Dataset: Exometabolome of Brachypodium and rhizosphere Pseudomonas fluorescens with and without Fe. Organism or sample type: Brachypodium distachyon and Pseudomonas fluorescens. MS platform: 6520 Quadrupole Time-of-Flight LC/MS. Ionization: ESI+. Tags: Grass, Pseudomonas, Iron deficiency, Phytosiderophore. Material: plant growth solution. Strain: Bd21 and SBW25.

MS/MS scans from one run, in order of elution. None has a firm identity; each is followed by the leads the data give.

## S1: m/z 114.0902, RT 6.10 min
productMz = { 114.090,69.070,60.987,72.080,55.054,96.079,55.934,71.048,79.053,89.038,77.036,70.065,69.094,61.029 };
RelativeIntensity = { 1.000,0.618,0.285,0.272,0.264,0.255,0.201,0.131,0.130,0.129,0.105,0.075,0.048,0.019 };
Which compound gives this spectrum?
C6H12NO+; most likely C6H11NO as [M+H]+. No structure assigned.
Fragment ions: 55.054: C4H7+ (loss of C2H5NO) | 69.070: C5H9+ (loss of CH3NO) | 70.065: C4H8N+ (loss of C2H4O) | 71.048: C4H7O+ (loss of C2H5N) | 72.080: C4H10N+ (loss of C2H2O) | 79.053: C6H7+ (loss of H2O + NH3) | 96.079: C6H10N+ (loss of H2O) | 114.090: C6H12NO+ (precursor)
Chance of each structure for C6H11NO [M+H]+: Caprolactam, OC1=NCCCCC1: 15% | 5,5-dimethyloxolan-2-imine, CC1(C)CCC(=N)O1: 3% | other: 82%

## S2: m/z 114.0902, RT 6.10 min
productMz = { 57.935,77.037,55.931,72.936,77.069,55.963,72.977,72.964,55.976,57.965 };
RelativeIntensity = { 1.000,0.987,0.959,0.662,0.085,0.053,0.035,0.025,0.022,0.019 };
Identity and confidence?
Composition C6H12NO+; not identified further. A better scan would help confirm this. Some main peaks are unassigned, so the spectrum may be mixed.

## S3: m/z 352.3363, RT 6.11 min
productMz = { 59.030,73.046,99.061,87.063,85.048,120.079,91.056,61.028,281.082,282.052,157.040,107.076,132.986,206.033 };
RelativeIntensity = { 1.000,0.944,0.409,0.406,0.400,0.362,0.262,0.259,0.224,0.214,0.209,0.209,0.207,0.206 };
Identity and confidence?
Fragments with one fitting formula: 61.028 C2H5O2+.

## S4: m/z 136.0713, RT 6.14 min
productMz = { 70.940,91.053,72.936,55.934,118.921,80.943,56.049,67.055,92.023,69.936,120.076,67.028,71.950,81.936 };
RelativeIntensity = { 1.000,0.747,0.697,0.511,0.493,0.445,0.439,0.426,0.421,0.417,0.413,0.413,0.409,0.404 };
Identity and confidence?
Ion formula probably C6H11NNaO+. Another ion of the same compound would help confirm this. Some main peaks are unassigned, so the spectrum may be mixed.

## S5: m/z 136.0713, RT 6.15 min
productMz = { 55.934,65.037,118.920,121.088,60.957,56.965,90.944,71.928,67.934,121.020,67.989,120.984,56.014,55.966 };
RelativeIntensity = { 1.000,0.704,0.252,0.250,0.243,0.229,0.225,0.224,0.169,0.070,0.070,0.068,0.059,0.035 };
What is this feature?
Ion formula probably C6H11NNaO+. Another ion of the same compound would help confirm this. Some main peaks are unassigned, so the spectrum may be mixed.

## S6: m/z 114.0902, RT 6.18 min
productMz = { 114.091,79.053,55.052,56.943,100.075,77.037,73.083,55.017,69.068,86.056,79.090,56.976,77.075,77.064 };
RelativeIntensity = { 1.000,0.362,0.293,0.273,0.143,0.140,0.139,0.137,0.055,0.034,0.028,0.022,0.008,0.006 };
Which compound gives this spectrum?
C6H12NO+; most likely C6H11NO as [M+H]+. No structure assigned.

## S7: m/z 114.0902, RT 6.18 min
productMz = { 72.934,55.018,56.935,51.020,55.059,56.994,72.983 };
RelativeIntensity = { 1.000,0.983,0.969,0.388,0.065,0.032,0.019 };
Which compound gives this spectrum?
Composition C6H12NO+; not identified further. A better scan would help confirm this. Some main peaks are unassigned, so the spectrum may be mixed.

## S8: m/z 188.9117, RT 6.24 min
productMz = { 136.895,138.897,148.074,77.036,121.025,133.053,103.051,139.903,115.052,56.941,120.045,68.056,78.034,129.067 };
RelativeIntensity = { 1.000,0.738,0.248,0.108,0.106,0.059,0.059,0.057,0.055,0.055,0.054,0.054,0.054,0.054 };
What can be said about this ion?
Likely inorganic or metal-containing ion.
